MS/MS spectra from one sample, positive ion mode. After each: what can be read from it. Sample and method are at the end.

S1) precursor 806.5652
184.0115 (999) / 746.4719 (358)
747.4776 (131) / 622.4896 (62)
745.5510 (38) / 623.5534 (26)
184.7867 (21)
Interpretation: Ion formula probably C46H81NO8P+. A better scan would help confirm this. Retention time: 17.7 min.

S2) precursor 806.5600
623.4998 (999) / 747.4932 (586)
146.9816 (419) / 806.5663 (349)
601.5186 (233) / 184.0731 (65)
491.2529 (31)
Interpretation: Probably PC 36:3, C44H82NO8P, as [M+Na]+. (p = 0.84). Retention time: 19.2 min.
Annotated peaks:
  806.5663: C44H82NNaO8P+ precursor
  747.4932: C41H73NaO8P+ (C3H9N lost)
  601.5186: C39H69O4+
  146.9816: C2H5NaO4P+

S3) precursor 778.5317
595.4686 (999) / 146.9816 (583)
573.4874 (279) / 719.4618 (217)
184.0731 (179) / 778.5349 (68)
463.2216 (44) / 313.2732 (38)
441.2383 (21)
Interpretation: Ion formula probably C42H78NNaO8P+. (p = 0.51). Retention time: 17.7 min.
Annotated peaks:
  778.5349: C42H78NNaO8P+ precursor
  719.4618: C39H69NaO8P+ (C3H9N lost)
  573.4874: C37H65O4+
  463.2216: C23H37NaO6P+
  146.9816: C2H5NaO4P+

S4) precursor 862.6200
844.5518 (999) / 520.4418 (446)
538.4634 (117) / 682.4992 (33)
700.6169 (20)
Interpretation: The ion is C46H88NO13+. A better scan would help confirm this. Some main peaks are unassigned, so the spectrum may be mixed. Retention time: 18.0 min.

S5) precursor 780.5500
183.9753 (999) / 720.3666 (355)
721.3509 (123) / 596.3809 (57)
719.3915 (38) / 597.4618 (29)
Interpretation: Ion formula probably C44H79NO8P+. (p = 0.75). Retention time: 17.3 min.

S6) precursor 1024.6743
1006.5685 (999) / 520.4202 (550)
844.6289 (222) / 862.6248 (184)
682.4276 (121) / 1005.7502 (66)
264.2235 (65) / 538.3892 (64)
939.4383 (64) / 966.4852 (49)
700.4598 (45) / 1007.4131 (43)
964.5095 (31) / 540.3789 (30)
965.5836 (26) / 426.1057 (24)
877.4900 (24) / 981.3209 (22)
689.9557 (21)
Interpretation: The ion is C52H98NO18+. A better scan would help confirm this. Some main peaks are unassigned, so the spectrum may be mixed. Retention time: 17.5 min.

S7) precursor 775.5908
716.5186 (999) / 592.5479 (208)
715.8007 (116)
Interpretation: Tentatively the lipid PC O-34:3;O (C42H80NO8P, [M+NH4]+). This ion alone may not settle the call. (p = 0.70). Retention time: 19.1 min.
Annotated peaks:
  716.5186: C39H75NO8P+ (C3H9N lost)

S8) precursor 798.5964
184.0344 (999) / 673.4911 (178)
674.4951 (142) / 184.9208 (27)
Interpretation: Ion formula probably C45H85NO8P+. A better scan would help confirm this. Retention time: 19.9 min.

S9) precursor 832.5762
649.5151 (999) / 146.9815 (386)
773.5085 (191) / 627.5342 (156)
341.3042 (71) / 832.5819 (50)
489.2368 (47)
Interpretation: Tentatively the lipid PC 38:4 (C46H84NO8P, [M+Na]+). (p = 0.50). Retention time: 20.4 min.
Annotated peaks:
  832.5819: C46H84NNaO8P+ precursor
  773.5085: C43H75NaO8P+ (C3H9N lost)
  627.5342: C41H71O4+
  489.2368: C25H39NaO6P+
  341.3042: C21H41O3+
  146.9815: C2H5NaO4P+

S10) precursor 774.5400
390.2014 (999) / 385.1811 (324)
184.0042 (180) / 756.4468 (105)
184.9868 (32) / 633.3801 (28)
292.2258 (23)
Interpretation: The ion is C45H77NO7P+. A better scan would help confirm this. (p = 0.97). Retention time: 19.5 min.
Annotated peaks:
  390.2014: C18H33NO6P+

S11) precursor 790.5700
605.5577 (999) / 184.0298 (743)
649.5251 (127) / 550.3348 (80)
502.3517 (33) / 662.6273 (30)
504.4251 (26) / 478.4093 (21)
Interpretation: Ion formula probably C46H81NO7P+. A better scan would help confirm this. Retention time: 18.8 min.

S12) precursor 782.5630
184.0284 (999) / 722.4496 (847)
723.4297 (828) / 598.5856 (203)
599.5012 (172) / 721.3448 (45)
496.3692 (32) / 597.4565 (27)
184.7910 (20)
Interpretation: Ion formula probably C44H81NO8P+. A better scan would help confirm this. Some main peaks are unassigned, so the spectrum may be mixed. Retention time: 18.7 min.

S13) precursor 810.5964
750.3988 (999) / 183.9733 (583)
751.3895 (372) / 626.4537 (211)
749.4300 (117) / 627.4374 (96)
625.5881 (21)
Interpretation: Ion formula probably C46H85NO8P+. A better scan would help confirm this. Some main peaks are unassigned, so the spectrum may be mixed. Retention time: 20.6 min.

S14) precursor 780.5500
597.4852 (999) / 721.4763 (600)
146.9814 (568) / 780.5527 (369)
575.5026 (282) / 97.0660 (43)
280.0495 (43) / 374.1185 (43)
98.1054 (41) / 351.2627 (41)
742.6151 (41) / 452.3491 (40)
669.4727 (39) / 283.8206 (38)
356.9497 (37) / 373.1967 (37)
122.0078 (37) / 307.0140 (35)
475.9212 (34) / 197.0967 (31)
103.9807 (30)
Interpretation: C42H80NNaO8P+; most likely C42H80NO8P as [M+Na]+. No structure assigned. (p = 0.81). Retention time: 18.6 min.
Annotated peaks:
  780.5527: C42H80NNaO8P+ precursor
  721.4763: C39H71NaO8P+ (C3H9N lost)
  575.5026: C37H67O4+
  146.9814: C2H5NaO4P+

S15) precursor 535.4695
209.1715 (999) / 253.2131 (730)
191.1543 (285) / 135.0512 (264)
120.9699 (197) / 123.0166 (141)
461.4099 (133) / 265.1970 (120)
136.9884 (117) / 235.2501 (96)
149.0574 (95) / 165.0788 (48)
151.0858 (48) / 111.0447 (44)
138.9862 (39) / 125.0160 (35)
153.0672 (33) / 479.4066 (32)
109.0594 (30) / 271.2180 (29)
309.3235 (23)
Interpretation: The ion is C34H63O4+. A better scan would help confirm this. Some main peaks are unassigned, so the spectrum may be mixed. Retention time: 17.7 min.

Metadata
Organism: Homo sapiens
Acquired on: LTQ Velos ETD
Clinical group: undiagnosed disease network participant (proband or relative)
Method: LC-MS/MS lipidomics, positive mode
Material: blood plasma
Dataset: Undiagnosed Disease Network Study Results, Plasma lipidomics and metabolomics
